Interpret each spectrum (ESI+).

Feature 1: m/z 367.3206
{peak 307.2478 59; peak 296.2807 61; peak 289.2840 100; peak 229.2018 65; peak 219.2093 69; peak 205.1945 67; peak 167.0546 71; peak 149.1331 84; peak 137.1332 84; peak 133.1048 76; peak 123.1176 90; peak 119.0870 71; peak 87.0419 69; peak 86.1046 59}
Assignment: Main product ions: 149.1331 C11H17+, 123.1176 C9H15+. Ion formula probably C23H43O3+. Elutes at 7.6 min.

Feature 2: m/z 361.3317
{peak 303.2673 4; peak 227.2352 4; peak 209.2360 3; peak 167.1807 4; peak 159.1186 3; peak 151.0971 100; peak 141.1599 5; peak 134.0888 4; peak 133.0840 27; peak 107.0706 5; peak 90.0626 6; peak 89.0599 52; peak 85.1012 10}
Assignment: Main product ions: 151.0971 C6H15O4+, 107.0706 C4H11O3+, 85.1012 C6H13+. Tentatively 2-[2-(2-pentadecoxyethoxy)ethoxy]ethanol, CCCCCCCCCCCCCCCOCCOCCOCCO or a related isomer (C21H44O4, [M+H]+). Class: Organooxygen compounds. Elutes at 7.7 min.
Possible structures for C21H44O4 [M+H]+ (probability): 2-[2-(2-pentadecoxyethoxy)ethoxy]ethanol, CCCCCCCCCCCCCCCOCCOCCOCCO (66%); other (34%)

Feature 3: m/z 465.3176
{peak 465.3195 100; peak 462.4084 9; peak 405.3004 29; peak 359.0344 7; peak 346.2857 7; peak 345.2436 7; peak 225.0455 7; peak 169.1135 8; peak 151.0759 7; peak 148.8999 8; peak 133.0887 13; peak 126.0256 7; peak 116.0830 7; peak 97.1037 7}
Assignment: Ion formula probably C25H46NaO6+. This scan alone may not settle the call. Elutes at 7.7 min.

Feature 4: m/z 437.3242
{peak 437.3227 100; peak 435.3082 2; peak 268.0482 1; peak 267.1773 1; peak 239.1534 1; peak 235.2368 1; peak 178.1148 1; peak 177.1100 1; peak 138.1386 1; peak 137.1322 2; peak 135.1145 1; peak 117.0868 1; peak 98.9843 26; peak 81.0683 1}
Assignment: Ion formula probably C24H46NaO5+. Another ion of the same compound would help confirm this. Elutes at 7.7 min.

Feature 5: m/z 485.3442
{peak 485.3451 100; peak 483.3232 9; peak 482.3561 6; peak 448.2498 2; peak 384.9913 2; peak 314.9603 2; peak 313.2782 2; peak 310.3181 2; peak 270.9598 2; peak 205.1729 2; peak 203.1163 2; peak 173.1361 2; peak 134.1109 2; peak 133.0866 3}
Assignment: Ion formula probably C27H49O7+. This scan alone may not settle the call. Elutes at 7.7 min.

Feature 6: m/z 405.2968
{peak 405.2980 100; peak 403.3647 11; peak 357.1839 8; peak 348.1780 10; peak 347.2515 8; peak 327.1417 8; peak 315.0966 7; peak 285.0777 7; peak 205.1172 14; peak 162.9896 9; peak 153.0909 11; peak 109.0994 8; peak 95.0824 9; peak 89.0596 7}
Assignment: Ion formula probably C23H42NaO4+. Another ion of the same compound would help confirm this. Elutes at 7.7 min.

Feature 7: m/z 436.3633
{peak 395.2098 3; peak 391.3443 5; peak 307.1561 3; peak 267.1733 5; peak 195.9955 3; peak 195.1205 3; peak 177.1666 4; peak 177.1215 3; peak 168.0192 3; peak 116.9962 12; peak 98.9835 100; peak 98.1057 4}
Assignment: Likely formula C24H51O4P ([M+H]+, ion C24H52O4P+). The selected precursor is its M+1 isotope peak. Elutes at 7.8 min.

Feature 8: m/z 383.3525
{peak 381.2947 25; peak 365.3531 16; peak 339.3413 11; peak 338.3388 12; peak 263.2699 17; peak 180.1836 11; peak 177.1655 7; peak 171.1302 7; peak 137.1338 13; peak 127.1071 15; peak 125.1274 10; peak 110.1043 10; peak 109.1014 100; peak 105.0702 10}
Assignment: Fragments: 109.1014 C8H13+, 105.0702 C8H9+. Ion formula probably C24H47O3+. Elutes at 7.8 min.

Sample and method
Organism: Homo sapiens
Instrument: maXis
Study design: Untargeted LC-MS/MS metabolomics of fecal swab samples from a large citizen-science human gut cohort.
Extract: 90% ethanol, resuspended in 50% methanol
Material: feces
Clinical group: healthy
Project: AmericanGut3K dataset
Tags: Fecal
